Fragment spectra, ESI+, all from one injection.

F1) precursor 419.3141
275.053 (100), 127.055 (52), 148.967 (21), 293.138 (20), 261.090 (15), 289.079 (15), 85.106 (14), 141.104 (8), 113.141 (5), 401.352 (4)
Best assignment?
Ion formula C26H43O4+; adduct and structure open. This scan alone may not settle the call. Some main peaks are unassigned, so the spectrum may be mixed. Retention 34.2 min.

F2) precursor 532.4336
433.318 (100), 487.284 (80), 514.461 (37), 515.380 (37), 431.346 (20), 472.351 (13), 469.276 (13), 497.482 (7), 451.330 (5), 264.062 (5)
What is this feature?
Ion formula probably C33H58NO4+. Some main peaks are unassigned, so the spectrum may be mixed. Retention 35.6 min.

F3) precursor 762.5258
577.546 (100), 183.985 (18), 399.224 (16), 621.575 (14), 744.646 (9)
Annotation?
Ion formula probably C40H77NO10P+. This scan alone may not settle the call. Retention 34.3 min.

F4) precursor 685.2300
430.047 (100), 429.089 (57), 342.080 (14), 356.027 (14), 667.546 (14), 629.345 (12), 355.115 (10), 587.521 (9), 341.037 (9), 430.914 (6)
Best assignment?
Likely siloxane background ion. This scan alone may not settle the call. Retention 35.9 min.

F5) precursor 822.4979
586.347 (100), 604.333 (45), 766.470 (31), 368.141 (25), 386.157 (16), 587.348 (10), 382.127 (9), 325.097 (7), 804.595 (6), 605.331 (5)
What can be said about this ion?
C48H69N3NaO7+; most likely C48H69N3O7 as [M+Na]+. No structure assigned. This scan alone may not settle the call. Retention 34.9 min.
Peaks:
382.127 C21H20NO6+
604.333 C33H47N3NaO6+
Chance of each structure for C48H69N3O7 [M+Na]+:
CC(C)(C)c1cc(Cn2c(=O)n(Cc3cc(C(C)(C)C)c(O)c(C(C)(C)C)c3)c(=O)n(Cc3cc(C(C)(C)C)c(O)c(C(C)(C)CO)c3)c2=O)cc(C(C)(C)C)c1O (in silico): 5%
CC(C)(C)c1cc(Cn2c(=O)n(Cc3cc(C(C)(C)C)c(O)c(C(C)(C)C)c3)c(=O)n(C(O)c3cc(C(C)(C)C)c(O)c(C(C)(C)C)c3)c2=O)cc(C(C)(C)C)c1O (in silico): 3%
CC(C)(C)c1cc(Cn2c(=O)n(Cc3cc(C(C)(C)C)c(O)c(C(C)(C)C)c3)c(=O)n(Cc3cc(C(C)(C)C)c(O)c(C(C)(C)C)c3O)c2=O)cc(C(C)(C)C)c1O (in silico): 3%
not listed: 89%

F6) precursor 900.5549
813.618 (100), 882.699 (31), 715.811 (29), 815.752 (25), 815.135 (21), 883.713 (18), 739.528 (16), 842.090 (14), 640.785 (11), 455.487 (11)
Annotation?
Ion formula probably C47H83NO13P+. Another ion of the same compound would help confirm this. Some main peaks are unassigned, so the spectrum may be mixed. Retention 35.8 min.

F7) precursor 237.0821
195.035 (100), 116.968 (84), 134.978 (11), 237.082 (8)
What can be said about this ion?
Reads as calcium adduct ion (CaC8H21O3S+). Retention 34.2 min.

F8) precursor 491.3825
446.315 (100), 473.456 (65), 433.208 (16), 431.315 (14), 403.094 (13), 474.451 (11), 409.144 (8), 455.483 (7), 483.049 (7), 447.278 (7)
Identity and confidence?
Ion formula probably C29H51N2O4+. This scan alone may not settle the call. Retention 35.1 min.

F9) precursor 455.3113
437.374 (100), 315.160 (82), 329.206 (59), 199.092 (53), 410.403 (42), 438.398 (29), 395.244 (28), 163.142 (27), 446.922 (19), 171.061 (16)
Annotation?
Ion formula probably C27H44NaO4+. This scan alone may not settle the call. Retention 34.4 min.

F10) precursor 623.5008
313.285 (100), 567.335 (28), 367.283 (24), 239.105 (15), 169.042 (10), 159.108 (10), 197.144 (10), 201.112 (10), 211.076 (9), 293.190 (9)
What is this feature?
Ion formula C41H67O4+; adduct and structure open. This scan alone may not settle the call. Some main peaks are unassigned, so the spectrum may be mixed. Retention 35.9 min.

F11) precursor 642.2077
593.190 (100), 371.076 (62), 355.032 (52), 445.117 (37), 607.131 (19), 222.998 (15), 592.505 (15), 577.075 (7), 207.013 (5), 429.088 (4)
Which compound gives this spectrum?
Likely siloxane background ion. This scan alone may not settle the call. Retention 35.7 min.

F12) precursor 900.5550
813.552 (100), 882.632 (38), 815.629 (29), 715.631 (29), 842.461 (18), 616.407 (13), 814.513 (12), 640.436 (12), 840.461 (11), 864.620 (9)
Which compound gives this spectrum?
Ion formula C47H83NO13P+; adduct and structure open. Another ion of the same compound would help confirm this. Retention 34.8 min.

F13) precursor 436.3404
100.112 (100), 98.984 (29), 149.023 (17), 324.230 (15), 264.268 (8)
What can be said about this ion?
Fragments with one fitting formula: 100.112 C6H14N+. Ranked ion formulas (unconfirmed): C26H46NO4+ (42% of fragment height). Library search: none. Retention 33.9 min.

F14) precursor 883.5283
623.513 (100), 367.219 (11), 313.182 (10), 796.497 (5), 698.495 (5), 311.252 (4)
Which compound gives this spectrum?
Probably PI 38:6, C47H79O13P, as [M+H]+. This scan alone may not settle the call. Retention 35.9 min.
Peaks:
623.513 C38H72O4P+

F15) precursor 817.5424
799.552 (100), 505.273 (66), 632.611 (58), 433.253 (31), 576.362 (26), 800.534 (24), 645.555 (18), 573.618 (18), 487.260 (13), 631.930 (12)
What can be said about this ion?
Ion formula probably C48H73N4O7+. Another ion of the same compound would help confirm this. Some main peaks are unassigned, so the spectrum may be mixed. Retention 34.7 min.

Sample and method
Species: Mus musculus
Instrument: LTQ Orbitrap Velos
Preparation in this study: MPLEx chloroform/methanol extraction of homogenized lung; lipid (organic) phase analyzed by LC-MS/MS on LTQ Orbitrap Velos, positive mode.
Material: lung
Method: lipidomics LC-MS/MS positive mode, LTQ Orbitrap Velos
Time: 2 days
Title: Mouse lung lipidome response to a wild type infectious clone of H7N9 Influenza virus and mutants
Keywords: omics, lipidomics, H7N9
